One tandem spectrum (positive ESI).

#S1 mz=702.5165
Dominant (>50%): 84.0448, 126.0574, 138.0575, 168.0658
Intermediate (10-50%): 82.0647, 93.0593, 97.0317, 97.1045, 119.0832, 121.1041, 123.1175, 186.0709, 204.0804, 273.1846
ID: By mass alone: 123.1175 C9H15+, 84.0448 C4H6NO+. Commonly read as 84.0448 (glutamate or glutamine fragment), though other structures fit. Observed at 24.8 min.

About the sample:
Organism: Streptomyces sp.
Acquired on: 6530A Q-TOF LC/MS
Study design: Extracts of environmental Streptomyces and Nocardia actinobacterial isolates from Mexico were profiled by LC-MS/MS for natural products discovery. The design is a survey of isolates without treatment groups.
Latitude and longitude as deposited: 18.06 N, 89.48 W
Dataset: Mexican Actinobacterial Isolates
Repository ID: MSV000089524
